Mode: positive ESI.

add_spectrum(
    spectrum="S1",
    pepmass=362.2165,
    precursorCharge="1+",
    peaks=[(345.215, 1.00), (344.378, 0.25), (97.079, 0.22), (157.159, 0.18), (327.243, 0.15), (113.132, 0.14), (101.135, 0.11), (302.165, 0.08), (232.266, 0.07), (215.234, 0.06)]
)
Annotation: Composition C17H32NO7+; not identified further. This scan alone may not settle the call. Elutes at 1.1 min.
Assigned peaks: m/z 113.132 C8H17+; m/z 157.159 C10H21O+

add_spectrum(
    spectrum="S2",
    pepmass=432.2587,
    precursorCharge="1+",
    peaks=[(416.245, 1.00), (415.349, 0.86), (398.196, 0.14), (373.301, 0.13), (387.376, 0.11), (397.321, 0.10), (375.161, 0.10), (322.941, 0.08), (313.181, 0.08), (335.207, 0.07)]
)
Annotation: Ion formula probably C22H34N5O4+. This scan alone may not settle the call. Some main peaks are unassigned, so the spectrum may be mixed. Elutes at 1.0 min.

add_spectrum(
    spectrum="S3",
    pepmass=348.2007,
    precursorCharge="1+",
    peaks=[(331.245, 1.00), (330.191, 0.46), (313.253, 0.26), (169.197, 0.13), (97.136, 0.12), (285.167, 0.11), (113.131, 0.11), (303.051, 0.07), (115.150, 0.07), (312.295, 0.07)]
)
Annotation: Ion formula probably C16H30NO7+. This scan alone may not settle the call. Some main peaks are unassigned, so the spectrum may be mixed. Elutes at 1.2 min.

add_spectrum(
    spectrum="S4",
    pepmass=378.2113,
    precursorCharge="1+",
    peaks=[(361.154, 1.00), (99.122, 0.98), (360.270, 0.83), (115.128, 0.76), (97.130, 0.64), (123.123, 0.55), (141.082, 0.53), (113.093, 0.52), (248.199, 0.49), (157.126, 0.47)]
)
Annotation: Ion formula probably C17H32NO8+. This scan alone may not settle the call. Some main peaks are unassigned, so the spectrum may be mixed. Elutes at 1.3 min.

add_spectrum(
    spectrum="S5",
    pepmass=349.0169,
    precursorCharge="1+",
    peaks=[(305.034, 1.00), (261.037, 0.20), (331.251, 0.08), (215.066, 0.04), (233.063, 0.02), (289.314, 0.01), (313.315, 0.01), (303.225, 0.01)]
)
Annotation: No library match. Formula candidates: C8H14O13P+ 0.12. Elutes at 2.2 min.

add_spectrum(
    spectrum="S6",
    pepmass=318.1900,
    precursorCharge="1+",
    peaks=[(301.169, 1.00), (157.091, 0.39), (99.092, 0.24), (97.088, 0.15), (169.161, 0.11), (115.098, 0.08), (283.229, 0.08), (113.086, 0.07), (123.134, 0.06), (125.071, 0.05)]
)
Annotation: Composition C15H28NO6+; not identified further. This scan alone may not settle the call. Some main peaks are unassigned, so the spectrum may be mixed. Elutes at 1.7 min.

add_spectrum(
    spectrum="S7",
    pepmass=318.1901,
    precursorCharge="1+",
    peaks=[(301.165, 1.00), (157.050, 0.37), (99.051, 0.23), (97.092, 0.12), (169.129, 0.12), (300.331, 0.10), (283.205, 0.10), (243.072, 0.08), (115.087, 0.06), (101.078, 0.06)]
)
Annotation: Ion formula probably C15H28NO6+. Elutes at 1.3 min.
Assigned peaks: m/z 157.050 C7H9O4+; m/z 301.165 C15H25O6+

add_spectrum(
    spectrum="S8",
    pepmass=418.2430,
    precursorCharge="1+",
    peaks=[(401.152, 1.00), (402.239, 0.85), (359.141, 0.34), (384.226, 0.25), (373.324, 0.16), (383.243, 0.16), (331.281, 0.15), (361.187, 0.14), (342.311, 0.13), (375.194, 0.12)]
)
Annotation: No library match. No formula scored well. Elutes at 0.3 min.

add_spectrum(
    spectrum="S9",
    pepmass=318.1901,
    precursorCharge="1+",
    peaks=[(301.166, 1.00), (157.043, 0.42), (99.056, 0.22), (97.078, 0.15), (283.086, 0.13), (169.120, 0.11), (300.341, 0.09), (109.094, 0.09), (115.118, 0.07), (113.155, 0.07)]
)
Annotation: Composition C15H28NO6+; not identified further. This scan alone may not settle the call. Some main peaks are unassigned, so the spectrum may be mixed. Elutes at 0.6 min.

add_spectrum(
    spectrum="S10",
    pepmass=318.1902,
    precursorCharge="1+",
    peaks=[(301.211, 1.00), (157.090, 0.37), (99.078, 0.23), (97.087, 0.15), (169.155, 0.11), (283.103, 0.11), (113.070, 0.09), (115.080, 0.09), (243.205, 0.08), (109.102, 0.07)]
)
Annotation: Composition C15H28NO6+; not identified further. This scan alone may not settle the call. Some main peaks are unassigned, so the spectrum may be mixed. Elutes at 1.0 min.

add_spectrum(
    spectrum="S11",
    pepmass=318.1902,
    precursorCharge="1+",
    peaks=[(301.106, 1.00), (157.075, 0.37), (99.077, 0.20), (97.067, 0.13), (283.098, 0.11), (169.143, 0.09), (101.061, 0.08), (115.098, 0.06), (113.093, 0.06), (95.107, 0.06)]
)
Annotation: Composition C15H28NO6+; not identified further. This scan alone may not settle the call. Some main peaks are unassigned, so the spectrum may be mixed. Elutes at 0.1 min.

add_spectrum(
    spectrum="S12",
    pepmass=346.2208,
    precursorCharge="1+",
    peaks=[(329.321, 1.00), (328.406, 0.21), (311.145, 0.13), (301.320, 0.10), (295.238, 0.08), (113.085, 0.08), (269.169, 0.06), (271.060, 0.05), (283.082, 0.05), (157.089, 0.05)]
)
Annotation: Composition C17H32NO6+; not identified further. This scan alone may not settle the call. Some main peaks are unassigned, so the spectrum may be mixed. Elutes at 0.9 min.

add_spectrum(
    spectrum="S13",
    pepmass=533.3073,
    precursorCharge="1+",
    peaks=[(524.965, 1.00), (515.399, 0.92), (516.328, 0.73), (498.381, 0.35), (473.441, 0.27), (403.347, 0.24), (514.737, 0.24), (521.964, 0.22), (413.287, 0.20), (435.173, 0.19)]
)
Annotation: Ion formula probably C28H46NaO8+. This scan alone may not settle the call. Some main peaks are unassigned, so the spectrum may be mixed. Elutes at 0.3 min.

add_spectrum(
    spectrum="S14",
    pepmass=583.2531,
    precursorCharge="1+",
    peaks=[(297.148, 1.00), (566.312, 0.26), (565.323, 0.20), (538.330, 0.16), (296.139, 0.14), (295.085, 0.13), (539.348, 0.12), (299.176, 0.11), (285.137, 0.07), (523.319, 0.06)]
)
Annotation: Ion formula probably C33H35N4O6+. This scan alone may not settle the call. Elutes at 2.4 min.
Assigned peaks: m/z 285.137 C20H17N2+; m/z 295.085 C20H11N2O+; m/z 296.139 C17H18N3O2+; m/z 297.148 C19H21O3+

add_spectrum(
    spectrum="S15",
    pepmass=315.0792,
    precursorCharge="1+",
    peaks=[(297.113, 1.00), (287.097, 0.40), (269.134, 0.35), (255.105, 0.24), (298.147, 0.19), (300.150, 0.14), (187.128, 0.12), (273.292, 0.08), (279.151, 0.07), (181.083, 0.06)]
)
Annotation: Ion formula probably C10H16N2NaO8+. This ion alone may not settle the call. Elutes at 2.3 min.

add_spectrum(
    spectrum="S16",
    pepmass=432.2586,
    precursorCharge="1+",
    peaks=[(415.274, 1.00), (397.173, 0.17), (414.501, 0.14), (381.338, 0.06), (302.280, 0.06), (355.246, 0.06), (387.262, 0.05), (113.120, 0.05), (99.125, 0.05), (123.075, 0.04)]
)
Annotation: Ion formula probably C21H38NO8+. This scan alone may not settle the call. Some main peaks are unassigned, so the spectrum may be mixed. Elutes at 1.4 min.

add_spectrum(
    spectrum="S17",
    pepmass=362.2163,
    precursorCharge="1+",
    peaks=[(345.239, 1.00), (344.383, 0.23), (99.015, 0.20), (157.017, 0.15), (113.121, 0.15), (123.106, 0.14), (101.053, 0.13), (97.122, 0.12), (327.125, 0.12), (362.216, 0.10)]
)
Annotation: Composition C17H32NO7+; not identified further. This scan alone may not settle the call. Some main peaks are unassigned, so the spectrum may be mixed. Elutes at 0.6 min.

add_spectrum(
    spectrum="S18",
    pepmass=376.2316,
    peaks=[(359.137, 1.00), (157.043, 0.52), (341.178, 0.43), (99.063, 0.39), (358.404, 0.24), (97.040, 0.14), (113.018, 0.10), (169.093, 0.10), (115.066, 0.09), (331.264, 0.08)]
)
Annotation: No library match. No formula scored well. Small ions: 97.040 C4H5N2O+. Elutes at 1.2 min.

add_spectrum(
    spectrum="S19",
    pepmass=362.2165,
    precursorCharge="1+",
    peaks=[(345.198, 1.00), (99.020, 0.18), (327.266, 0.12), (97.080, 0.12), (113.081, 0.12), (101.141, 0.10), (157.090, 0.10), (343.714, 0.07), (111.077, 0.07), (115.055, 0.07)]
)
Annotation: Composition C17H32NO7+; not identified further. This scan alone may not settle the call. Some main peaks are unassigned, so the spectrum may be mixed. Elutes at 2.1 min.

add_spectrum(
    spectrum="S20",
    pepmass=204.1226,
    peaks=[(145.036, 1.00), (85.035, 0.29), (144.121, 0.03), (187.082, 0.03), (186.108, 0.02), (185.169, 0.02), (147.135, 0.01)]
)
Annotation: Ion formula probably C9H18NO4+. This scan alone may not settle the call. Elutes at 2.5 min.

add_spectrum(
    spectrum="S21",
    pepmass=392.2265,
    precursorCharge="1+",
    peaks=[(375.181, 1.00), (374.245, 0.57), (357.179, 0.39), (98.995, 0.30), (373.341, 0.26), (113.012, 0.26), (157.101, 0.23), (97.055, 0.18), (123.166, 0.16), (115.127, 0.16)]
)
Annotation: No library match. No formula scored well. Small ions: 157.101 C12H13+. Elutes at 2.0 min.

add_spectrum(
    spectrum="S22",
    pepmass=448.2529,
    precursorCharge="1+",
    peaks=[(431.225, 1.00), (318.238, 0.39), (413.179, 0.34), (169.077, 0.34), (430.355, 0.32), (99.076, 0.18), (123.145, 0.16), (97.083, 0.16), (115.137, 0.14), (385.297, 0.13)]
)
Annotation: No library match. No formula scored well. Elutes at 0.6 min.

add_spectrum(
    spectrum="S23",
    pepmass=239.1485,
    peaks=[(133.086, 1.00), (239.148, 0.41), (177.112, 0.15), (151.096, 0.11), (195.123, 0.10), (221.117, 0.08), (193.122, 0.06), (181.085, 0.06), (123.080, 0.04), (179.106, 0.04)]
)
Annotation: [M+H]+ of C10H22O6, probably pentaethylene glycol, OCCOCCOCCOCCOCCO. Likely class: Organooxygen compounds. Elutes at 2.4 min.
Possible structures for C10H22O6 [M+H]+ (probability): pentaethylene glycol, OCCOCCOCCOCCOCCO (0.89); other (0.11)
Assigned peaks: m/z 133.086 C6H13O3+ (piece *CCOCCOCCO); m/z 151.096 C6H15O4+ (piece *OCCOCCOCCO); m/z 177.112 C8H17O4+ (piece *CCOCCOCCOCCO); m/z 195.123 C8H19O5+; m/z 239.148 C10H23O6+ (precursor)

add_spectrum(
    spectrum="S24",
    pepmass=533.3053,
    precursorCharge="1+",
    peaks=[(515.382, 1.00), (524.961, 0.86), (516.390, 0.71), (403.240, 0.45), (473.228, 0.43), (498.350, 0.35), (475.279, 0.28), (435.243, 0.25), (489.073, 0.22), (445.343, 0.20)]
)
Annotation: Ion formula probably C28H46NaO8+. This scan alone may not settle the call. Some main peaks are unassigned, so the spectrum may be mixed. Elutes at 0.8 min.

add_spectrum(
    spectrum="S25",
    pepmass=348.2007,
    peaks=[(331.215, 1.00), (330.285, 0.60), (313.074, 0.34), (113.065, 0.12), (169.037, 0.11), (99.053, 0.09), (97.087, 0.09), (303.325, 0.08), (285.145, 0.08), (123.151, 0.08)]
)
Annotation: Ion formula probably C16H30NO7+. This scan alone may not settle the call. Some main peaks are unassigned, so the spectrum may be mixed. Elutes at 1.6 min.

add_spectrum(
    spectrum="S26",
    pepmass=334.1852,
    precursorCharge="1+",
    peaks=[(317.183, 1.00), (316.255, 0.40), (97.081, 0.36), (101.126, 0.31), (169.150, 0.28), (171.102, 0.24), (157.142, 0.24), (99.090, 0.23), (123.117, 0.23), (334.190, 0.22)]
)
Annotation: Composition C15H28NO7+; not identified further. This scan alone may not settle the call. Some main peaks are unassigned, so the spectrum may be mixed. Elutes at 2.1 min.

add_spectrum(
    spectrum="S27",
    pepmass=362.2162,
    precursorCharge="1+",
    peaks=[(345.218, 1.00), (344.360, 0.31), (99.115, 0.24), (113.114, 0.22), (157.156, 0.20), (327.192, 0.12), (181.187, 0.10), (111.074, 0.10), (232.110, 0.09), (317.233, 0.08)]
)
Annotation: Composition C17H32NO7+; not identified further. This scan alone may not settle the call. Elutes at 1.7 min.

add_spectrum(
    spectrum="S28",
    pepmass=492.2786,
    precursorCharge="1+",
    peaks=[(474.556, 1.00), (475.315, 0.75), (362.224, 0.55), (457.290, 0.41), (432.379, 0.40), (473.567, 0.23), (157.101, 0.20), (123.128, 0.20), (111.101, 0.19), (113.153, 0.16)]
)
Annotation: Composition C23H42NO10+; not identified further. This scan alone may not settle the call. Some main peaks are unassigned, so the spectrum may be mixed. Elutes at 1.6 min.

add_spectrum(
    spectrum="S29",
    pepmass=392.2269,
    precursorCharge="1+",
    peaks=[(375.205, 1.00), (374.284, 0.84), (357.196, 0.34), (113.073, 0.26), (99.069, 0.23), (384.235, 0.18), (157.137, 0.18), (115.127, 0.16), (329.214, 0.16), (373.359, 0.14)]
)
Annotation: Ion formula probably C18H34NO8+. This scan alone may not settle the call. Elutes at 2.4 min.

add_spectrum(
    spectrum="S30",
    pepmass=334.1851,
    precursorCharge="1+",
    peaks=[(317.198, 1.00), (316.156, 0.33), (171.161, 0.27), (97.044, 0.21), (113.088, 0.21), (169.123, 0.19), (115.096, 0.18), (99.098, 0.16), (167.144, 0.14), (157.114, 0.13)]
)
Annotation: Ion formula probably C15H28NO7+. This scan alone may not settle the call. Some main peaks are unassigned, so the spectrum may be mixed. Elutes at 0.6 min.

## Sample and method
MS platform: LTQ Velos ETD
Study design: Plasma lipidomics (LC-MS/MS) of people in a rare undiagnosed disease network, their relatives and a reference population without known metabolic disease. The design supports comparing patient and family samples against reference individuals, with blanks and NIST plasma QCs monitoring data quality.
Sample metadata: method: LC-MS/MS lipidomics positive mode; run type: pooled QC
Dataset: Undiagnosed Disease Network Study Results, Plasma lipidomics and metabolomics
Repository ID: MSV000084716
